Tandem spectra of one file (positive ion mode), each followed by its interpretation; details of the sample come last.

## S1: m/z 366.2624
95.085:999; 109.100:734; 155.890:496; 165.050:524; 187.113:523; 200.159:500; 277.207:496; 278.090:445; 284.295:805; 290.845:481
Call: Tentative composition C21H36NO4+. RT 4621 s.

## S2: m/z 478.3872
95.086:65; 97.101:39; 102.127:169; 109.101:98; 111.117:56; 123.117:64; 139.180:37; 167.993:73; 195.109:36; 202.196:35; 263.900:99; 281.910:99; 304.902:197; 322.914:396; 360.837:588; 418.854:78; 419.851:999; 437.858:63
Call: Low-mass fragments fit 123.117 C9H15+, 111.117 C8H15+, 109.101 C8H13+, 102.127 C6H16N+, 95.086 C7H11+. Formula: undetermined. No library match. RT 4564 s.

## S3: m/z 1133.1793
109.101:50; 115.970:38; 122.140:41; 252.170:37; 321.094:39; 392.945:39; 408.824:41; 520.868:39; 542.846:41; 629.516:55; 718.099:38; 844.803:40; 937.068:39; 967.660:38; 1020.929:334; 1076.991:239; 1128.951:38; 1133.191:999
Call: Low-mass fragments fit 109.101 C8H13+. Formula: undetermined. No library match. RT 4506 s.

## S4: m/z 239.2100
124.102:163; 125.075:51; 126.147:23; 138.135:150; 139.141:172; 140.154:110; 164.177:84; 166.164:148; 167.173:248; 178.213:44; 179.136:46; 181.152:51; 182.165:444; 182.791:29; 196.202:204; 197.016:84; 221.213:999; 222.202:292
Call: Ion formula C14H27N2O+; adduct and structure open. A better scan would help confirm this. Much of the strong signal is not assigned to this ion. RT 4548 s.

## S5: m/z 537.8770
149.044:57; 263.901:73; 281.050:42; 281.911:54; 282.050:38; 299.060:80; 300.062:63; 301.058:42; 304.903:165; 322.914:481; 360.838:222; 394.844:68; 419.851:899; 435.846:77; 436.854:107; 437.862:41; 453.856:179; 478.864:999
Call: Likely inorganic or metal-containing ion. RT 4607 s.

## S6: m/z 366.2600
95.086:904 <C7H11+>; 111.117:855 <C8H15+>; 123.117:999 <C9H15+>; 149.133:574 <C11H17+>; 254.192:653; 268.297:649; 284.295:704; 339.137:531; 348.288:730
Call: Tentative composition C21H36NO4+. A better scan would help confirm this. RT 4559 s.
Structure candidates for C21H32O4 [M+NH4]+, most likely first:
  0.10 COC(=O)C1(C)CCCC2(C)C3CCC4CC3(CCC12)CC4C(=O)O
  0.90 not listed

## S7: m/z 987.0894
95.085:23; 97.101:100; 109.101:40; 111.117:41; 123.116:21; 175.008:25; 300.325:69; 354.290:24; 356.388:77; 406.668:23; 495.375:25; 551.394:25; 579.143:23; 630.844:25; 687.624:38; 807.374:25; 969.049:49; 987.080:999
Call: Low-mass fragments fit 123.116 C9H15+, 111.117 C8H15+, 109.101 C8H13+, 97.101 C7H13+, 95.085 C7H11+. Formula: undetermined. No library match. RT 4570 s.

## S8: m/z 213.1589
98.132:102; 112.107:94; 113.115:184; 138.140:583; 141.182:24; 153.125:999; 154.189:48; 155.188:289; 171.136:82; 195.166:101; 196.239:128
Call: Ion formula C11H21N2O2+; adduct and structure open. A better scan would help confirm this. Much of the strong signal is not assigned to this ion. RT 4609 s.

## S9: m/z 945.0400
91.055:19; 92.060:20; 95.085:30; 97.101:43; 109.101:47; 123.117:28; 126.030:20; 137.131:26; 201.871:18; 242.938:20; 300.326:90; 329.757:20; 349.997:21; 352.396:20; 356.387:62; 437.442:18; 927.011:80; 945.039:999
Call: Low-mass fragments fit 123.117 C9H15+, 109.101 C8H13+, 97.101 C7H13+, 95.085 C7H11+. Formula: undetermined. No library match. RT 4521 s.

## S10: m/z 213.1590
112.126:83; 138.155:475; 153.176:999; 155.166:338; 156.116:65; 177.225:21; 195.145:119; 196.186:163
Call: Ion formula C11H21N2O2+; adduct and structure open. A better scan would help confirm this. Much of the strong signal is not assigned to this ion. RT 4549 s.

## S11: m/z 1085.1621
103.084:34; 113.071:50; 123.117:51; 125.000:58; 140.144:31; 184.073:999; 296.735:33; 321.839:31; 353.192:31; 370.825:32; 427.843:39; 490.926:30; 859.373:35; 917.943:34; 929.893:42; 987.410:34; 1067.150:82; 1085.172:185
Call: Low-mass fragments fit 123.117 C9H15+, 113.071 C5H9N2O+. Formula: undetermined. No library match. RT 4511 s.

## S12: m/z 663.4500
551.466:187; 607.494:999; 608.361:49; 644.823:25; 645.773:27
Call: Tentative composition C42H64O4P+. A better scan would help confirm this. RT 4566 s.

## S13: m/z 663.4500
95.086:25; 97.101:58 <C7H13+>; 312.361:88; 323.330:20; 338.376:86; 340.392:112; 341.400:21; 350.377:87; 352.392:74; 356.388:298; 357.391:57; 439.202:221 <C26H32O4P+>; 495.264:999 <C30H40O4P+ (C12H24 lost)>; 551.327:612 <C34H48O4P+ (C8H16 lost)>; 607.390:203 <C38H56O4P+ (C4H8 lost)>; 644.708:57; 645.718:32; 663.454:62 <C42H64O4P+ (precursor)>
Call: Tentatively Tris(2,4-di-tert-butylphenyl)phosphate, CC(C)(C)c1ccc(OP(=O)(Oc2ccc(C(C)(C)C)cc2C(C)(C)C)Oc2ccc(C(C)(C)C)cc2C(C)(C)C)c(C(C)(C)C)c1 (C42H63O4P, [M+H]+). RT 4628 s.
Structure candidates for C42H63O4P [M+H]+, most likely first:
  0.64 Tris(2,4-di-tert-butylphenyl)phosphate, CC(C)(C)c1ccc(OP(=O)(Oc2ccc(C(C)(C)C)cc2C(C)(C)C)Oc2ccc(C(C)(C)C)cc2C(C)(C)C)c(C(C)(C)C)c1
  0.36 not listed

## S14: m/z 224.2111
98.096:100 <C6H12N+ (C7H14N2 lost)>; 100.112:99 <C6H14N+ (C7H12N2 lost)>; 110.096:80 <C7H12N+ (C6H14N2 lost)>; 112.112:43 <C7H14N+ (C6H12N2 lost)>; 124.112:54 <C8H14N+ (C5H12N2 lost)>; 125.107:173 <C7H13N2+ (C6H13N lost)>; 127.123:43 <C7H15N2+ (C6H11N lost)>; 138.127:79 <C9H16N+ (C4H10N2 lost)>; 152.142:61 <C10H18N+ (C3H8N2 lost)>; 153.138:67 <C9H17N2+ (C4H9N lost)>; 164.106:104; 164.143:999 <C11H18N+ (C2H8N2 lost)>; 165.138:52 <C10H17N2+ (C3H9N lost)>; 167.154:359 <C10H19N2+ (C3H7N lost)>; 181.169:94 <C11H21N2+ (C2H5N lost)>; 182.153:419; 207.148:47; 207.185:147 <C13H23N2+ (NH3 lost)>
Call: C13H26N3+; most likely C13H25N3 as [M+H]+. No structure assigned. RT 4599 s.
Structure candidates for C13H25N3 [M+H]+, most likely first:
  0.11 CC(C)C1N2CC3(C)CN1CC(C)(C2)C3N
  0.89 not listed

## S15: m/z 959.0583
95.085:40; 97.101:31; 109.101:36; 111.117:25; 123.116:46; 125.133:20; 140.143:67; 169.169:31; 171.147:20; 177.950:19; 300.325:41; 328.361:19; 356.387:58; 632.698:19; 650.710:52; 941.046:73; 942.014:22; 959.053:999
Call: Low-mass fragments fit 169.169 C10H21N2+, 140.143 C9H18N+, 125.133 C9H17+, 123.116 C9H15+, 111.117 C8H15+, 109.101 C8H13+, 97.101 C7H13+, 95.085 C7H11+. Formula: undetermined. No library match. RT 4555 s.

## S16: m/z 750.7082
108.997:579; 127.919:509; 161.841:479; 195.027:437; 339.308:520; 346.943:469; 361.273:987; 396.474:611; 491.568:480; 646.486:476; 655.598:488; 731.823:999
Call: Tentative composition C51H92NO2+. A better scan would help confirm this. RT 4505 s.

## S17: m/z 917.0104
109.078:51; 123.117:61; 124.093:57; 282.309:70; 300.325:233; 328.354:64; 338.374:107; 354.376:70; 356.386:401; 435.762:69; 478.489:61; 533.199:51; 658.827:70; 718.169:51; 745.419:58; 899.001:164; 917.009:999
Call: Neutral losses: H2O to 899.001. Low-mass fragments fit 123.117 C9H15+. Formula: undetermined. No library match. RT 4576 s.

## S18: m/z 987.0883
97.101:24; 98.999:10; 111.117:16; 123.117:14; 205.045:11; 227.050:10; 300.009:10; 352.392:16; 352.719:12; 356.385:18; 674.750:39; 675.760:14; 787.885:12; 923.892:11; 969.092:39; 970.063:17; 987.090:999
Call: Neutral losses: NH3 to 970.063. Low-mass fragments fit 123.117 C9H15+, 111.117 C8H15+, 97.101 C7H13+. Formula: undetermined. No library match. RT 4632 s.

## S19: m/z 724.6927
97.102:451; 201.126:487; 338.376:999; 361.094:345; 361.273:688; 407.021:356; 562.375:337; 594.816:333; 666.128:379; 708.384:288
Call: Tentative composition C49H90NO2+. A better scan would help confirm this. RT 4501 s.

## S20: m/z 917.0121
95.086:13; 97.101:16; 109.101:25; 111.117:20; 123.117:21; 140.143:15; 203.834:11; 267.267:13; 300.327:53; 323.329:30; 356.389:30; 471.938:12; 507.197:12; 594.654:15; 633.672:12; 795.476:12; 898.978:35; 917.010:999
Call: Low-mass fragments fit 140.143 C9H18N+, 123.117 C9H15+, 111.117 C8H15+, 109.101 C8H13+, 97.101 C7H13+, 95.086 C7H11+. Formula: undetermined. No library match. RT 4509 s.

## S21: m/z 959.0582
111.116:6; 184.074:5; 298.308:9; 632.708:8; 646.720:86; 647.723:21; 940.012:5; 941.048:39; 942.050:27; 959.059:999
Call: Neutral losses: H2O to 941.048. Low-mass fragments fit 111.116 C8H15+. Formula: undetermined. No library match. RT 4613 s.

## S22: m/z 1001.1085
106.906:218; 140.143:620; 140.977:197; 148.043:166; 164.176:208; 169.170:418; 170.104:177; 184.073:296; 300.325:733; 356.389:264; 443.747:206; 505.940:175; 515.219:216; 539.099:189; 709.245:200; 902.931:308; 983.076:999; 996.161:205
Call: Low-mass fragments fit 169.170 C10H21N2+, 140.143 C9H18N+. Formula: undetermined. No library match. RT 4604 s.

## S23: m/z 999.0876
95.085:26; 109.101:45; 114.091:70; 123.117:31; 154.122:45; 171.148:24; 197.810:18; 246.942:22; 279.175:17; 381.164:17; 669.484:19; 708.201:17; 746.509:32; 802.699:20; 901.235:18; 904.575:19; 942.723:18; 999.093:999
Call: Low-mass fragments fit 123.117 C9H15+, 109.101 C8H13+, 95.085 C7H11+. Formula: undetermined. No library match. RT 4622 s.

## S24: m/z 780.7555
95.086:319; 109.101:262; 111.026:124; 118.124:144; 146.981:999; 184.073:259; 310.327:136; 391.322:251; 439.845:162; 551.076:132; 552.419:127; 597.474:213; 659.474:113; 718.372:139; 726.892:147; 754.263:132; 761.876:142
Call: Tentative composition C53H98NO2+. A better scan would help confirm this. RT 4616 s.

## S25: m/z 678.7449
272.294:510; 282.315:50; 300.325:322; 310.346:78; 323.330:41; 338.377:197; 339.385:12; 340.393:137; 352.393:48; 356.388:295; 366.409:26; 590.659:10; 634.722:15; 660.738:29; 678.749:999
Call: Formula candidates: C46H96NO+ 0.43. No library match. RT 4500 s.

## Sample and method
Organism: Homo sapiens
Instrument: LTQ Orbitrap Velos
Treatment: mock infection
Time: 0 h
Material: primary human airway epithelial cells
Method: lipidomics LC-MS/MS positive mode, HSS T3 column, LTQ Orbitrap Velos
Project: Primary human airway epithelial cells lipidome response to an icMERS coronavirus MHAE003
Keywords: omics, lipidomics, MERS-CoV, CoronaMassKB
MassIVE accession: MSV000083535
